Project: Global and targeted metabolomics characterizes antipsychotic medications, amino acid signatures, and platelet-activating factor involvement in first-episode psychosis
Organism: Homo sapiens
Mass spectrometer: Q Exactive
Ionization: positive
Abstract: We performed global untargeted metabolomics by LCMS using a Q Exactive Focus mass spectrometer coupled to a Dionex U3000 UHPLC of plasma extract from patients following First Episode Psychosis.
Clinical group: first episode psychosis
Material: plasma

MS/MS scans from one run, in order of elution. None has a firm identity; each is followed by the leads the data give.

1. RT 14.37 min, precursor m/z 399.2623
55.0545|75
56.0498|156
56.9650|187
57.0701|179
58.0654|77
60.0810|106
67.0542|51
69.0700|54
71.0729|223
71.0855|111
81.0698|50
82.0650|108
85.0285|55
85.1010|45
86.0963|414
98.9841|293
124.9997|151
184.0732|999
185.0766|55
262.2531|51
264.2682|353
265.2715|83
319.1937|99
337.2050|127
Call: Small ions: 86.0963 C5H12N+, 85.0285 C4H5O2+, 82.0650 C5H8N+, 81.0698 C6H9+, 71.0855 C5H11+, 69.0700 C5H9+, 67.0542 C5H7+, 60.0810 C3H10N+, 58.0654 C3H8N+, 57.0701 C4H9+, 56.0498 C3H6N+, 55.0545 C4H7+. Formula: undetermined. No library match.

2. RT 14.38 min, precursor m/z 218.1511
50.0155|607 <C4H2+•>
51.0233|924 <C4H3+>
52.0267|134
53.0023|62 <C3HO+>
53.0389|654 <C4H5+>
54.0422|120
77.0384|65 <C6H5+>
91.9238|327
92.0197|59
95.0492|999 <C6H7O+>
96.0524|331
105.0447|110
111.8444|66
141.0003|321
142.9960|276
143.9998|155
161.0267|98
218.1517|356 <C12H21NNaO+ precursor>
Call: Likely formula C12H21NO ([M+Na]+, ion C12H21NNaO+). This ion alone may not settle the call.

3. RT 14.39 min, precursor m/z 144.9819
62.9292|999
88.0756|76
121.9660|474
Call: Likely inorganic or metal-containing ion.

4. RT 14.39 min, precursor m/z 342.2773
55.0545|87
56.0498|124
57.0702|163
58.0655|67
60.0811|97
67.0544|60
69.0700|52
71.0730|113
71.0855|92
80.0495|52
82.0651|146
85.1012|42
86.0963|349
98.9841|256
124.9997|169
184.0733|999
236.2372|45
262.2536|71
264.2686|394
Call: Small ions: 86.0963 C5H12N+, 82.0651 C5H8N+, 80.0495 C5H6N+, 71.0855 C5H11+, 69.0700 C5H9+, 67.0544 C5H7+, 60.0811 C3H10N+, 58.0655 C3H8N+, 57.0702 C4H9+, 56.0498 C3H6N+, 55.0545 C4H7+. Formula: undetermined. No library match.

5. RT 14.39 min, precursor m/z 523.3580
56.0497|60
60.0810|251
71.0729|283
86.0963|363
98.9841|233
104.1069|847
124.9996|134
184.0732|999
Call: Ion formula C26H53NO7P+; adduct and structure open. What was isolated is the M+1 isotope of that ion.

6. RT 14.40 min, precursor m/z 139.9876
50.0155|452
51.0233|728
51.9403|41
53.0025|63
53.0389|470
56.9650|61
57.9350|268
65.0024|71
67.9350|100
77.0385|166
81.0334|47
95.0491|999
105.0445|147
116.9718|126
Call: Formula: undetermined. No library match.

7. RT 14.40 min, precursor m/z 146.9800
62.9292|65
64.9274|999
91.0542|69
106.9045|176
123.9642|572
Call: Likely inorganic or metal-containing ion.

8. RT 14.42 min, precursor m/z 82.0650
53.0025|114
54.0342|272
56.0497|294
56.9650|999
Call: Ion formula C5H8N+; adduct and structure open. Some main peaks are unassigned, so the spectrum may be mixed.

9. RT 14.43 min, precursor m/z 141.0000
50.0155|442 <C4H2+•>
51.0233|686 <C4H3+>
53.0026|57 <C3HO+>
53.0389|481 <C4H5+>
57.9351|92
59.9305|85
65.0024|63 <C4HO+>
67.9349|118
72.9371|66
77.0384|137 <C6H5+>
95.0491|999
96.0527|107
105.0447|193
Call: Ion formula C6H5O2S+; adduct and structure open.

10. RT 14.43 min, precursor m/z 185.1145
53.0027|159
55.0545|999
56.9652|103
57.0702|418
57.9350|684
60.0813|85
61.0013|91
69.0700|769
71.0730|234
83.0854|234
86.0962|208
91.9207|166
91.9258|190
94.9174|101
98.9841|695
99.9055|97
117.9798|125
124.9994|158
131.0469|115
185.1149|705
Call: Small ions: 57.0702 C4H9+. Formula: undetermined. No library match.

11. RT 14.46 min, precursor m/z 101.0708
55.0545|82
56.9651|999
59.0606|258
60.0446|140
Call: Ion formula C4H9N2O+; adduct and structure open. Some main peaks are unassigned, so the spectrum may be mixed.

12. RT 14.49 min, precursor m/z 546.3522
57.0701|46 <C4H9+>
60.0810|153 <C3H10N+>
71.0730|154
86.0963|230 <C5H12N+>
104.1069|999 <C5H14NO+>
105.1103|42
146.9816|115 <C2H5NaO4P+>
487.2795|240 <C23H45NaO7P+>
488.2798|78
546.3527|474 <C26H54NNaO7P+ precursor>
Call: Likely formula C26H54NO7P ([M+Na]+, ion C26H54NNaO7P+). Class: Glycerophospholipids.

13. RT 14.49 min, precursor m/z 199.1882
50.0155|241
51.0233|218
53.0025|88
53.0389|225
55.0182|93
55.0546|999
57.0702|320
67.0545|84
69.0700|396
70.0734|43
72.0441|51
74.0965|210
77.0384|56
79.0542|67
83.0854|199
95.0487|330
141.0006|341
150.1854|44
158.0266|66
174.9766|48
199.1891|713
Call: Likely formula C12H23NO ([M+H]+, ion C12H24NO+). What was isolated is the M+1 isotope of that ion.

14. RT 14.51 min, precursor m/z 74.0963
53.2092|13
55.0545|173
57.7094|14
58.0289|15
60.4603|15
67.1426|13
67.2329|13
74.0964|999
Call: Ion formula C4H12N+; adduct and structure open.

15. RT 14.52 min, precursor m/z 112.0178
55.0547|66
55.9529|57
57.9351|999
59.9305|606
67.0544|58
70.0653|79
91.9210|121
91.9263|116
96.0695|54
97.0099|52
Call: Formula: undetermined. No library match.
